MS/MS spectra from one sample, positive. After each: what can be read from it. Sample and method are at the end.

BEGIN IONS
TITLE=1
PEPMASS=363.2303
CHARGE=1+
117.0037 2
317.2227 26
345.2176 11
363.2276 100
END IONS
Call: Likely formula C20H30N2O4 ([M+H]+, ion C20H31N2O4+). Observed at 47.7 min.
Possible structures for C20H30N2O4 [M+H]+ (probability): CCC(CC)(CC(=O)Nc1cccc2c1CN(CCCOC)C2)C(=O)O 7%; CC(C)(C)c1cc(C(=O)NC2(C(=O)O)CCOCC2)cc(C(C)(C)C)n1 3%; not listed 90%
Annotated peaks: m/z 363.2276 C20H31N2O4+ precursor; m/z 345.2176 C20H29N2O3+ (loss of H2O); m/z 317.2227 C19H29N2O2+ (loss of CH2O2)

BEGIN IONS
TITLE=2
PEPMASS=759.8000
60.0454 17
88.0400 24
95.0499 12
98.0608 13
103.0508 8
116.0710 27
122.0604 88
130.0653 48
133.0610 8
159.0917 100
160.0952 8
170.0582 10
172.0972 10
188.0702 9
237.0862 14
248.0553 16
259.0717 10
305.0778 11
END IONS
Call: Small ions: 159.0917 C10H11N2+, 130.0653 C9H8N+, 116.0710 C5H10NO2+, 98.0608 C5H8NO+, 95.0499 C6H7O+, 88.0400 C3H6NO2+, 60.0454 C2H6NO+. Formula: undetermined. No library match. Observed at 47.8 min.

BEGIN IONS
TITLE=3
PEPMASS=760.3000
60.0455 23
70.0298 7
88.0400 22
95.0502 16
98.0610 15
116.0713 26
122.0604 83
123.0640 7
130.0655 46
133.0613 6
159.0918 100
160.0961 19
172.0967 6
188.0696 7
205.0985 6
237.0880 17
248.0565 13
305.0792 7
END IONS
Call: Small ions: 159.0918 C10H11N2+, 130.0655 C9H8N+, 116.0713 C5H10NO2+, 98.0610 C5H8NO+, 95.0502 C6H7O+, 88.0400 C3H6NO2+, 70.0298 C3H4NO+. Formula: undetermined. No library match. Observed at 47.8 min.

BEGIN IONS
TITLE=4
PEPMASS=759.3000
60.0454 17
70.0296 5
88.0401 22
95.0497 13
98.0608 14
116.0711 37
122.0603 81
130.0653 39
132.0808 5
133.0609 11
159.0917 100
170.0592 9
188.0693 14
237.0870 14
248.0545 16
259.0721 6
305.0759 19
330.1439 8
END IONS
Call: Small ions: 159.0917 C10H11N2+, 132.0808 C9H10N+, 130.0653 C9H8N+, 116.0711 C5H10NO2+, 98.0608 C5H8NO+, 95.0497 C6H7O+, 88.0401 C3H6NO2+, 70.0296 C3H4NO+, 60.0454 C2H6NO+. Formula: undetermined. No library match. Observed at 47.8 min.

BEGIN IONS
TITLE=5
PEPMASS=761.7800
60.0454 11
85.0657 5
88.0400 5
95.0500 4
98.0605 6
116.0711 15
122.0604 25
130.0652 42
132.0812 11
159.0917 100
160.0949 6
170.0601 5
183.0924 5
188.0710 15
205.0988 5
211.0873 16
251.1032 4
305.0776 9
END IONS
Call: Small ions: 159.0917 C10H11N2+, 132.0812 C9H10N+, 130.0652 C9H8N+, 116.0711 C5H10NO2+, 98.0605 C5H8NO+, 88.0400 C3H6NO2+, 60.0454 C2H6NO+. Formula: undetermined. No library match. Observed at 47.9 min.

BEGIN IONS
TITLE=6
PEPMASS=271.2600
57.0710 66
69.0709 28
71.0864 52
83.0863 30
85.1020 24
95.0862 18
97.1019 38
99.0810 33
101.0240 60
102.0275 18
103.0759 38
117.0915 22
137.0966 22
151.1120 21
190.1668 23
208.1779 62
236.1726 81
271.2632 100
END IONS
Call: Small ions: 71.0864 C5H11+, 69.0709 C5H9+, 57.0710 C4H9+. Formula: undetermined. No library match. Observed at 47.9 min.

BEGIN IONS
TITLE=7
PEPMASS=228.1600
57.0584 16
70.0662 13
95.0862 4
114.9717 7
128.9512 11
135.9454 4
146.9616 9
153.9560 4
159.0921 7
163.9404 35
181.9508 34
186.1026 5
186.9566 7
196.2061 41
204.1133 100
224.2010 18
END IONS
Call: Small ions: 70.0662 C4H8N+. Formula: undetermined. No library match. Observed at 47.9 min.

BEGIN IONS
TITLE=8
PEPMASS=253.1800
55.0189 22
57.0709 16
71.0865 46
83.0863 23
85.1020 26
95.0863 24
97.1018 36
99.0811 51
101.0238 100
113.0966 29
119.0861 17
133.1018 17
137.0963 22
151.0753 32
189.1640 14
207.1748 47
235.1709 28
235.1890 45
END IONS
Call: Best ion formula, uncertain: C15H25O3+. Observed at 48.1 min.
Annotated peaks: m/z 235.1709 C15H23O2+ (loss of H2O); m/z 207.1748 C14H23O+ (loss of CH2O2); m/z 189.1640 C14H21+ (loss of CH2O2 + H2O); m/z 151.0753 C9H11O2+; m/z 137.0963 C9H13O+; m/z 133.1018 C10H13+; m/z 119.0861 C9H11+; m/z 113.0966 C7H13O+; m/z 101.0238 C4H5O3+; m/z 99.0811 C6H11O+; m/z 97.1018 C7H13+; m/z 95.0863 C7H11+; m/z 85.1020 C6H13+; m/z 83.0863 C6H11+; m/z 71.0865 C5H11+; m/z 57.0709 C4H9+; m/z 55.0189 C3H3O+

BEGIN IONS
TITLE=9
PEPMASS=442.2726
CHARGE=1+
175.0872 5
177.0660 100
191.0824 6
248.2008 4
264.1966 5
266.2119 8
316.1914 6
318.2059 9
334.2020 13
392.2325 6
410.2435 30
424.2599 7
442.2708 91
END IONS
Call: Likely formula C25H35N3O4 ([M+H]+, ion C25H36N3O4+). Observed at 48.2 min.
Annotated peaks: m/z 442.2708 C25H36N3O4+ precursor; m/z 424.2599 C25H34N3O3+ (loss of H2O); m/z 410.2435 C24H32N3O3+ (loss of CH4O); m/z 392.2325 C24H30N3O2+ (loss of CH6O2); m/z 334.2020 C19H28NO4+; m/z 318.2059 C19H28NO3+; m/z 316.1914 C19H26NO3+; m/z 266.2119 C16H28NO2+; m/z 264.1966 C16H26NO2+; m/z 248.2008 C16H26NO+; m/z 191.0824 C10H11N2O2+; m/z 177.0660 C9H9N2O2+; m/z 175.0872 C10H11N2O+

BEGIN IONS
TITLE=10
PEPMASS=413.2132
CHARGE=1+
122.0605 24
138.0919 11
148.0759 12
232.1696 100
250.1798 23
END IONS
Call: Small ions: 138.0919 C8H12NO+, 122.0605 C7H8NO+. Tentative formulas, best first: C20H33N2O5S+ (92% of fragment height). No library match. Observed at 48.5 min.

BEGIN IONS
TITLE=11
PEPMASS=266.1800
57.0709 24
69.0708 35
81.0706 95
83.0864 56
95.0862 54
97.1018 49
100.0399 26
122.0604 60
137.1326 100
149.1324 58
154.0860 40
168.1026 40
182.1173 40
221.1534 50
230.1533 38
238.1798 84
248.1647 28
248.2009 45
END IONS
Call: Best ion formula, uncertain: C12H28NO3S+. Observed at 48.5 min.
Annotated peaks: m/z 149.1324 C11H17+; m/z 137.1326 C10H17+; m/z 100.0399 C4H6NO2+; m/z 97.1018 C7H13+; m/z 95.0862 C7H11+; m/z 83.0864 C6H11+; m/z 81.0706 C6H9+; m/z 69.0708 C5H9+; m/z 57.0709 C4H9+

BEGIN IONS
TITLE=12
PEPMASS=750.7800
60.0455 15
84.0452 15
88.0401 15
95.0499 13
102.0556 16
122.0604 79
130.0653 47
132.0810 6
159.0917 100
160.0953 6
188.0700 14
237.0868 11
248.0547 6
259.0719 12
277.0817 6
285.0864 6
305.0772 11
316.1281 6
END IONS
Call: Small ions: 159.0917 C10H11N2+, 132.0810 C9H10N+, 130.0653 C9H8N+, 102.0556 C4H8NO2+, 95.0499 C6H7O+, 88.0401 C3H6NO2+, 84.0452 C4H6NO+, 60.0455 C2H6NO+. Formula: undetermined. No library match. Observed at 48.9 min.

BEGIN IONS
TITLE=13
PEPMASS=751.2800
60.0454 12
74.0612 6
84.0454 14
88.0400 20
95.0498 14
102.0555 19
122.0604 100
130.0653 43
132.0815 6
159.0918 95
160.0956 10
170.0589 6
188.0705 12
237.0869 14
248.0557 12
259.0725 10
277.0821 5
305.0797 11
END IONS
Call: Small ions: 159.0918 C10H11N2+, 132.0815 C9H10N+, 130.0653 C9H8N+, 102.0555 C4H8NO2+, 95.0498 C6H7O+, 88.0400 C3H6NO2+, 84.0454 C4H6NO+, 74.0612 C3H8NO+, 60.0454 C2H6NO+. Formula: undetermined. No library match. Observed at 48.9 min.

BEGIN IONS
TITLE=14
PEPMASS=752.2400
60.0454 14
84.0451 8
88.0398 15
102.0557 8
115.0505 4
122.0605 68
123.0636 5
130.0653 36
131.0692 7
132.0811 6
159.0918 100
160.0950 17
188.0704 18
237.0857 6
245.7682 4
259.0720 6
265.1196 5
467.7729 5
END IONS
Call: Small ions: 159.0918 C10H11N2+, 132.0811 C9H10N+, 130.0653 C9H8N+, 122.0605 C7H8NO+, 102.0557 C4H8NO2+, 88.0398 C3H6NO2+, 84.0451 C4H6NO+, 60.0454 C2H6NO+. Formula: undetermined. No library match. Observed at 48.9 min.

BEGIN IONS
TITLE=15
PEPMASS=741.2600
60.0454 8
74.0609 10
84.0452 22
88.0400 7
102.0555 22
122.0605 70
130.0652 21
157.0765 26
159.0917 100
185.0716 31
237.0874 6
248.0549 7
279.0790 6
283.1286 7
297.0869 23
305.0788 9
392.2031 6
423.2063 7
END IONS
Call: Small ions: 159.0917 C10H11N2+, 157.0765 C10H9N2+, 130.0652 C9H8N+, 122.0605 C7H8NO+, 102.0555 C4H8NO2+, 88.0400 C3H6NO2+, 84.0452 C4H6NO+, 74.0609 C3H8NO+, 60.0454 C2H6NO+. Tentative formulas, best first: C29H45N2O20+ (94% of fragment height). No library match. Observed at 49.0 min.

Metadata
Sample origin: Streptomyces coelicolor
Instrument: Diones UltiMate 3000
Preparation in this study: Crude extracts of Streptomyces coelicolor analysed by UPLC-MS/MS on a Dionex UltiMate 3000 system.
Dataset: Streptomyces data August 2019
